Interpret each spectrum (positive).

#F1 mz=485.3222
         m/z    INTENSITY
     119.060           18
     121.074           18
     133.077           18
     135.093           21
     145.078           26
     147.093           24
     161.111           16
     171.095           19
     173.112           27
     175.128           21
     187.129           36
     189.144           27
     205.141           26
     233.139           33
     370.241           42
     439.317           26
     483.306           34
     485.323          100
Precursor loses CH2O2 to 439.317. By mass alone: 119.060 C7H7N2+. No confident formula. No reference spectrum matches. Observed at 258 s.

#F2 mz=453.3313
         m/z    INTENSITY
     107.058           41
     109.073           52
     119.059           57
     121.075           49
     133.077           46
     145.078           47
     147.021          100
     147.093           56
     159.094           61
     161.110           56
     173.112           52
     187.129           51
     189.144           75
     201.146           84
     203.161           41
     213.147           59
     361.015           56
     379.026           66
No confident formula. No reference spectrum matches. Observed at 269 s.

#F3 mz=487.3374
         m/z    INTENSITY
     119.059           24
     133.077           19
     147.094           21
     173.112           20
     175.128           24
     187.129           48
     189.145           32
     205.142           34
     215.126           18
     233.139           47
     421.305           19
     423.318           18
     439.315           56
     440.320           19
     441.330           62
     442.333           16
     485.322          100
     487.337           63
Precursor loses CH2O2 to 441.330. No confident formula. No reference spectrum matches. Observed at 273 s.

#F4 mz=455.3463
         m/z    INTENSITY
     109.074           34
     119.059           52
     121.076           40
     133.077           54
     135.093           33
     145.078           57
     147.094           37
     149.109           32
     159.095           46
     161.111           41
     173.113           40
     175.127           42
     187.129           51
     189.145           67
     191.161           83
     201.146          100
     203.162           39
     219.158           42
By mass alone: 121.076 C7H9N2+. No confident formula. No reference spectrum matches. Observed at 277 s.

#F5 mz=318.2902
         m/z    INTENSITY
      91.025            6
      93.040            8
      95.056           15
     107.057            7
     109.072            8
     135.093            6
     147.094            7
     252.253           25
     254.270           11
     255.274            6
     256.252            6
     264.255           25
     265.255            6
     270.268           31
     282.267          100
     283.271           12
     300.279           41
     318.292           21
Precursor loses H2O to 300.279, 2 H2O to 282.267. No confident formula. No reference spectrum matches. Observed at 280 s.

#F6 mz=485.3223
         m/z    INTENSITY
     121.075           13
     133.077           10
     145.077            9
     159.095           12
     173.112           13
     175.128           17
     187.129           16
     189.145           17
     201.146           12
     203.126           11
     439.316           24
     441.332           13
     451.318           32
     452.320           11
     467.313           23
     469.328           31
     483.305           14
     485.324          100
Precursor loses CO2 to 441.332, CH2O2 to 439.316. No confident formula. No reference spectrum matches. Observed at 282 s.

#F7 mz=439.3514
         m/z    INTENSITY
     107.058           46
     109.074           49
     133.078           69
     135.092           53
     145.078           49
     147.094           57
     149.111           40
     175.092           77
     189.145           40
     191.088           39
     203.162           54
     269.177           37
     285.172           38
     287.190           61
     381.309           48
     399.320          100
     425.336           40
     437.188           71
By mass alone: 135.092 C8H11N2+. No confident formula. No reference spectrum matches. Observed at 287 s.

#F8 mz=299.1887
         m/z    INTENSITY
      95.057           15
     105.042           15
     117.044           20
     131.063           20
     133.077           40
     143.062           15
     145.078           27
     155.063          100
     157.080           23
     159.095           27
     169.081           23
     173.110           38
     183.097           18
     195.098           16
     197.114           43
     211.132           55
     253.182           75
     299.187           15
Precursor loses CH2O2 to 253.182. No confident formula. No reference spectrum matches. Observed at 289 s.

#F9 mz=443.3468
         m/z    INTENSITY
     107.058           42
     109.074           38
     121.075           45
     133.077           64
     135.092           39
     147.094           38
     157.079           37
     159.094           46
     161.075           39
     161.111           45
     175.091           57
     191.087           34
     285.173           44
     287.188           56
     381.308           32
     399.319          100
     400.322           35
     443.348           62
By mass alone: 135.092 C8H11N2+. No confident formula. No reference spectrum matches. Observed at 290 s.

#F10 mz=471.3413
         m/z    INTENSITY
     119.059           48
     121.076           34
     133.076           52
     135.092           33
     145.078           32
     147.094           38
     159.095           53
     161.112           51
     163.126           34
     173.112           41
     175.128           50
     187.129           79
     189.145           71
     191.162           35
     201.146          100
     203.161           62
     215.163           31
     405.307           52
By mass alone: 133.076 C8H9N2+, 121.076 C7H9N2+. No confident formula. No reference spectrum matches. Observed at 291 s.

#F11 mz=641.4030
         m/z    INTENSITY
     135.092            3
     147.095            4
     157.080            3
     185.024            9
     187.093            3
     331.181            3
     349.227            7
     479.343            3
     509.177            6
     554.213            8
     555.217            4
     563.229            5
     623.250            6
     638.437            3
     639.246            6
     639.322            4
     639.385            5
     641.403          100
Tentative composition C36H58NaO8+. A better scan would help confirm this. Observed at 294 s.

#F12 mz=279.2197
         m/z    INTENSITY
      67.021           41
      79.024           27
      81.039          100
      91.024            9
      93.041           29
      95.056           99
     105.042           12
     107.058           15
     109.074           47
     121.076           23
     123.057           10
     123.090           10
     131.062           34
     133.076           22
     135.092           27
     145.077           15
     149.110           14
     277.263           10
By mass alone: 121.076 C7H9N2+. No confident formula. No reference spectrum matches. Observed at 305 s.

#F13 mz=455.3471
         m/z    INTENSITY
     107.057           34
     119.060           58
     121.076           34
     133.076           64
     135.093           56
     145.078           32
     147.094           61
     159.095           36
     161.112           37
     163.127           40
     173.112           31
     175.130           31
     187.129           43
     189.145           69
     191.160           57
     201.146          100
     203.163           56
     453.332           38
By mass alone: 133.076 C8H9N2+, 121.076 C7H9N2+, 119.060 C7H7N2+. No confident formula. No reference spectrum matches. Observed at 308 s.

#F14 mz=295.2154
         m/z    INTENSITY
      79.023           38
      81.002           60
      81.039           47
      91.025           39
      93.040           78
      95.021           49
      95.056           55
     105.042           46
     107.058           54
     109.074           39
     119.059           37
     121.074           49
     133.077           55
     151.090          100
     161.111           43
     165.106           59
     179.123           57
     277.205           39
Precursor loses H2O to 277.205. No confident formula. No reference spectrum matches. Observed at 311 s.

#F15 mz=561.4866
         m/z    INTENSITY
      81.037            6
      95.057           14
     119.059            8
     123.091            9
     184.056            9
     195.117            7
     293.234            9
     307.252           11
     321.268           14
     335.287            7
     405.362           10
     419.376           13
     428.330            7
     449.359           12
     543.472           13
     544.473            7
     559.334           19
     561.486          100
No confident formula. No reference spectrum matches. Observed at 317 s.

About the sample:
Sample origin: Trachymyrmex septentrionalis and its fungal garden
Acquired on: impact HD
Extract: dichloromethane:methanol 2:1
Latitude and longitude as deposited: 39.92 N, 74.52 W
Material: fungus garden
Dataset: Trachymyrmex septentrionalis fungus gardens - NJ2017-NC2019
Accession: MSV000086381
